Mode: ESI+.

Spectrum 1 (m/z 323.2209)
91.0520; 83
117.0708; 87 <C9H9+>
123.0432; 999 <C7H7O2+>
131.0809; 107
156.0709; 94
191.0555; 94
197.1324; 173
222.1270; 83
273.2234; 80
305.2098; 111 <C19H29O3+ (H2O lost)>
Annotation: C19H31O4+; most likely C19H30O4 as [M+H]+. No structure assigned. (p = 0.75). Observed at 6.0 min.
Chance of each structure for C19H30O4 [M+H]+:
  1-(3,5-dihydroxyphenyl)-12-hydroxytridecan-2-one, CC(O)CCCCCCCCCC(=O)Cc1cc(O)cc(O)c1 (0.07)
  13-(3,5-dihydroxyphenyl)-12-hydroxytridecan-6-one, CCCCCC(=O)CCCCCC(O)Cc1cc(O)cc(O)c1 (0.04)
  none of these (0.89)

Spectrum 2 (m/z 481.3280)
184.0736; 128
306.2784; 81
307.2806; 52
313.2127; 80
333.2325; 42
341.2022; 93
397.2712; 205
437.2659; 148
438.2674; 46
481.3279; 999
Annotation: No confident formula. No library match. Observed at 6.1 min.

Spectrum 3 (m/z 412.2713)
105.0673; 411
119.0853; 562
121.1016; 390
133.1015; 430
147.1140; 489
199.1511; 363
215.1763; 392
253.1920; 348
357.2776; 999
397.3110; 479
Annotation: By mass alone: 133.1015 C10H13+, 121.1016 C9H13+, 119.0853 C9H11+. No confident formula. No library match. Observed at 6.1 min.

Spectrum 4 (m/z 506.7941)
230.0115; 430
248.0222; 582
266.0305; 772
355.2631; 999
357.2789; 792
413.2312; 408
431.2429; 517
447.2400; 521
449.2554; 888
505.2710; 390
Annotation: No confident formula. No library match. Observed at 6.2 min.

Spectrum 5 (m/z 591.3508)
130.0676; 176
188.1423; 713 <C13H18N+>
222.1270; 928 <C16H16N+>
223.1335; 164 <C13H19O3+>
335.2112; 999 <C22H27N2O+>
336.2133; 255
363.2042; 517
364.2032; 216 <C22H26N3O2+>
476.2852; 148
589.3342; 133
Annotation: Best ion formula, uncertain: C34H47N4O5+. (p = 0.63). Observed at 6.3 min.

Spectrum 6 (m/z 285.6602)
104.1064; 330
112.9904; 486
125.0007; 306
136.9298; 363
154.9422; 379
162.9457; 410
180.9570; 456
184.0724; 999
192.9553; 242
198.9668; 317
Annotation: No confident formula. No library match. Observed at 6.5 min.

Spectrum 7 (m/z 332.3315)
91.0550; 567 <C7H7+>
109.0386; 88
112.9255; 85
143.0157; 91
151.0751; 83
217.0721; 117
240.2677; 999 <C16H34N+ (C7H8 lost)>
241.2778; 101
243.0721; 88
332.3303; 633 <C23H42N+ precursor>
Annotation: Tentatively Benzyl-dimethyl-tetradecylammonium, CCCCCCCCCCCCCC[N+](C)(C)Cc1ccccc1 or a related isomer (C23H42N, [M]+). Class: Benzene and substituted derivatives. (p = 0.56). Observed at 7.0 min.
Chance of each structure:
  Benzyl-dimethyl-tetradecylammonium, CCCCCCCCCCCCCC[N+](C)(C)Cc1ccccc1 as [M]+ (0.56)
  Piptamine(antibiotic), CCCCCCCCCCCCCCCN(C)Cc1ccccc1 as [M+H]+ (0.04)
  N-benzylhexadecan-1-amine, CCCCCCCCCCCCCCCCNCc1ccccc1 as [M+H]+ (0.04)
  none of these (0.36)

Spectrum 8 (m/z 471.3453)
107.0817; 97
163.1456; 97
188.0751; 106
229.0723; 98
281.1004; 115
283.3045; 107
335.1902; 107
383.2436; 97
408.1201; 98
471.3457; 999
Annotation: Best ion formula, uncertain: C30H47O4+. A better scan would help confirm this. Observed at 7.8 min.

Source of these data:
Organism or sample type: Mus musculus
Instrument: maXis
Study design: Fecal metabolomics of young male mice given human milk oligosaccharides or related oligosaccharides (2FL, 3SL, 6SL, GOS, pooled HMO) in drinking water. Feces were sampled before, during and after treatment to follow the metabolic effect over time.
Sample metadata: treatment stage: Post-treatment; method: C18 reverse phase, positive ESI LC-MS/MS; time: day after treatment: d8; material: feces; treatment: 2FL in drinking water
Accession: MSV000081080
